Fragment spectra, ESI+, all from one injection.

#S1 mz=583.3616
102.0934/16 | 177.1282/18 [C12H17O+] | 211.1146/19 | 225.1233/17 | 267.1736/62 [C19H23O+] | 277.1563/15 [C20H21O+] | 295.1673/100 [C20H23O2+] | 296.1749/28 | 313.1799/73 [C20H25O3+] | 314.1847/20
What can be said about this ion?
Best ion formula, uncertain: C35H51O7+. Estimated probability 0.67. Retention time: 551 s.

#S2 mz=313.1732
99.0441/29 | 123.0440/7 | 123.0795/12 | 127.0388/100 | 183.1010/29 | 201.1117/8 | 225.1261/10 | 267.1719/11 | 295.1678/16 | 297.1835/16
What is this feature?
Ranked ion formulas (unconfirmed): C15H25N2O5+ (score 0.08, explains 88%). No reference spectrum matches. Retention time: 562 s.

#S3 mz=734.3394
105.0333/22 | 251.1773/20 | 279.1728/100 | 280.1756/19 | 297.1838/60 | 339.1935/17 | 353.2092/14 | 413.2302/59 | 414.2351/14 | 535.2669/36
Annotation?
Ranked ion formulas (unconfirmed): C37H52NO14+ (score 0.11, explains 100%). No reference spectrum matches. Retention time: 567 s.

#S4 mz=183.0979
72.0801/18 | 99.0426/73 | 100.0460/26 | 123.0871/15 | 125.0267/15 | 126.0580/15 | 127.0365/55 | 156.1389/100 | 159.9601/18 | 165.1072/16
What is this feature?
Precursor loses C4H8 to 127.0365. Small ions: 72.0801 C4H10N+. No formula scored well. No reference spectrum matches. Retention time: 567 s.

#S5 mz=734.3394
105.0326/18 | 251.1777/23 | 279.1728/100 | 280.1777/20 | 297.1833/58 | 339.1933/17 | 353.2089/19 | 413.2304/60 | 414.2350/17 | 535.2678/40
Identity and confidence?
Ranked ion formulas (unconfirmed): C37H52NO14+ (score 0.14, explains 100%). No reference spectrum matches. Retention time: 568 s.

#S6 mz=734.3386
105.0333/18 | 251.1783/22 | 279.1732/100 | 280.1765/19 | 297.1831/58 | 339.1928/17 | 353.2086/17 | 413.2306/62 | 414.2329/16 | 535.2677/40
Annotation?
Ranked ion formulas (unconfirmed): C37H52NO14+ (score 0.11, explains 100%). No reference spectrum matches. Retention time: 572 s.

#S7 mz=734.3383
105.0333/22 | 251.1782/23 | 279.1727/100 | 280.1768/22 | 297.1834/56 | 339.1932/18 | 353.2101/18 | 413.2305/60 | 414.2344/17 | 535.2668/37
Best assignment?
Ranked ion formulas (unconfirmed): C37H52NO14+ (score 0.13, explains 100%). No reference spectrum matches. Retention time: 572 s.

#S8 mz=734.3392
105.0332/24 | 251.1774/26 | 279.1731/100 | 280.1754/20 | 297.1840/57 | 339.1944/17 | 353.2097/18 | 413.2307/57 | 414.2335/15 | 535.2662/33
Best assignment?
Ranked ion formulas (unconfirmed): C37H52NO14+ (score 0.11, explains 100%). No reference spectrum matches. Retention time: 573 s.

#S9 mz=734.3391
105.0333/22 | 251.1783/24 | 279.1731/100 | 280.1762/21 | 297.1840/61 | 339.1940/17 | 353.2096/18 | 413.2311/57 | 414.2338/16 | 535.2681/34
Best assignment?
Ranked ion formulas (unconfirmed): C37H52NO14+ (score 0.10, explains 100%). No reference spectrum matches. Retention time: 574 s.

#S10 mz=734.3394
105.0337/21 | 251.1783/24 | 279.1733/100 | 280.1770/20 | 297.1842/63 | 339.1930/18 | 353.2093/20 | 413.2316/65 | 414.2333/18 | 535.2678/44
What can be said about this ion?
Ranked ion formulas (unconfirmed): C37H52NO14+ (score 0.10, explains 100%). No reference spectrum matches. Retention time: 574 s.

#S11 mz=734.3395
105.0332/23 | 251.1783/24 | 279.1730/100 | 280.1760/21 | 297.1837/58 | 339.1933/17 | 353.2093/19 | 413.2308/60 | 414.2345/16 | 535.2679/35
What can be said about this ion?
Ranked ion formulas (unconfirmed): C37H52NO14+ (score 0.10, explains 100%). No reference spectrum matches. Retention time: 575 s.

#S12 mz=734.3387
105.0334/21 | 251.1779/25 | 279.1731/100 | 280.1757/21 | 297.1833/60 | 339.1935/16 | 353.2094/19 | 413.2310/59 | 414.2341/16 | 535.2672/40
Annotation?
Ranked ion formulas (unconfirmed): C37H52NO14+ (score 0.11, explains 100%). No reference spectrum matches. Retention time: 576 s.

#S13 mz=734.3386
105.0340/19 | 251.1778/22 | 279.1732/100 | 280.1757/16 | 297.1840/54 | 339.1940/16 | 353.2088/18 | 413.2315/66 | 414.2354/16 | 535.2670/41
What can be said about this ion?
Ranked ion formulas (unconfirmed): C37H52NO14+ (score 0.11, explains 100%). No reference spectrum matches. Retention time: 577 s.

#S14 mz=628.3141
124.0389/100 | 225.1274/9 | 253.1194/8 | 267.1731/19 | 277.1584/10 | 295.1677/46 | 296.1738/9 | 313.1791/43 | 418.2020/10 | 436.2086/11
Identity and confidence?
Ranked ion formulas (unconfirmed): C34H46NO10+ (score 0.09, explains 100%). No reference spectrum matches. Retention time: 584 s.

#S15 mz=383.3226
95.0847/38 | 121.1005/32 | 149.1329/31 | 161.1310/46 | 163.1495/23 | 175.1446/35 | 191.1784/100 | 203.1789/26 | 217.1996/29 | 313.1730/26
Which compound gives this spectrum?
Small ions: 163.1495 C12H19+, 149.1329 C11H17+. Ranked ion formulas (unconfirmed): C22H43N2O3+ (score 0.11, explains 81%). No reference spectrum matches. Retention time: 585 s.

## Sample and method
Source given for the study: eudicotyledons
Mass spectrometer: Maxis II q-TOF
Preparation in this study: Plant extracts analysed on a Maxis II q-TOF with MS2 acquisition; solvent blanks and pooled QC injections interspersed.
This injection: material: stem
Study: Various plant parts
